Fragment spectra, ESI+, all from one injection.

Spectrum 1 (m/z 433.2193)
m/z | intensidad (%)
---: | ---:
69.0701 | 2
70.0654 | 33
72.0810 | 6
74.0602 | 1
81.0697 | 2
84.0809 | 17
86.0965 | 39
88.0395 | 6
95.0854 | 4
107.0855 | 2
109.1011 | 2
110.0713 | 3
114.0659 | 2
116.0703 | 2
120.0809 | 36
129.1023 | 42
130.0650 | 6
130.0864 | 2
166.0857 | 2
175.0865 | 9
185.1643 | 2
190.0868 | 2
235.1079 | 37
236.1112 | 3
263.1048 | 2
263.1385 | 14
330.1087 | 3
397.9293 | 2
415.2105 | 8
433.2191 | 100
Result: Ranked ion formulas (unconfirmed): C20H29N6O5+ (100% of fragment height). Precursor loses H2O to 415.2105. By mass alone: 130.0650 C9H8N+, 120.0809 C8H10N+, 110.0713 C5H8N3+, 107.0855 C8H11+, 95.0854 C7H11+, 88.0395 C3H6NO2+, 86.0965 C5H12N+, 84.0809 C5H10N+, 72.0810 C4H10N+, 70.0654 C4H8N+. Possible markers: 130.0650 (indole methylene), 120.0809 (phenylalanine immonium), 86.0965 (leucine or isoleucine immonium). Eluted at 205 s.

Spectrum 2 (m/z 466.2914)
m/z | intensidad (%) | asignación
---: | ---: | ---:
50.9524 | 2 | 
55.0547 | 3 | 
69.0701 | 3 | 
70.0654 | 35 | C4H8N+
70.9289 | 3 | 
72.0811 | 24 | C4H10N+
81.0701 | 4 | 
84.0813 | 14 | C5H10N+
86.0965 | 74 | C5H12N+
87.0442 | 8 | C4H7O2+
93.0699 | 4 | 
95.0607 | 6 | C5H7N2+
104.0530 | 3 | 
105.0700 | 3 | 
107.0855 | 5 | C8H11+
110.0714 | 93 | C5H8N3+
120.0810 | 18 | C8H10N+
121.0651 | 4 | C8H9O+
125.0960 | 3 | 
126.0218 | 6 | 
129.1022 | 6 | C6H13N2O+
130.0870 | 4 | C6H12NO2+
133.1019 | 4 | C10H13+
156.0770 | 100 | C6H10N3O2+
173.1333 | 3 | 
180.1027 | 4 | 
183.1498 | 4 | 
229.1202 | 3 | 
296.8901 | 3 | 
323.2402 | 3 | 
350.1938 | 3 | 
466.2936 | 88 | C24H40N3O6+ (precursor)
Result: Best ion formula, uncertain: C24H40N3O6+. (p = 0.53). Eluted at 205 s.

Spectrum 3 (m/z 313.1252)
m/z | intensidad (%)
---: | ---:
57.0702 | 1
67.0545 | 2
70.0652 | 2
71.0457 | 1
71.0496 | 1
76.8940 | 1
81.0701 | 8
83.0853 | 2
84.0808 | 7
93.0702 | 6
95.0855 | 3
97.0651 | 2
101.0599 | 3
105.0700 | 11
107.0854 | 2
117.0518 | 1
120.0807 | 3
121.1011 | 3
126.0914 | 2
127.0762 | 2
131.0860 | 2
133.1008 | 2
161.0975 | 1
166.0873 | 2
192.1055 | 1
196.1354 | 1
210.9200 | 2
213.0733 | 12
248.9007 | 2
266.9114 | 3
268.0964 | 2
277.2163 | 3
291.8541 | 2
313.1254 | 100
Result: By mass alone: 133.1008 C10H13+, 131.0860 C10H11+, 127.0762 C7H11O2+, 121.1011 C9H13+, 120.0807 C8H10N+, 107.0854 C8H11+, 105.0700 C8H9+, 101.0599 C5H9O2+, 97.0651 C6H9O+, 95.0855 C7H11+, 93.0702 C7H9+, 84.0808 C5H10N+, 83.0853 C6H11+, 81.0701 C6H9+, 71.0496 C4H7O+, 70.0652 C4H8N+, 67.0545 C5H7+, 57.0702 C4H9+. Possible markers: 120.0807 (phenylalanine immonium), 84.0808 (lysine or pipecolate immonium). Eluted at 206 s.
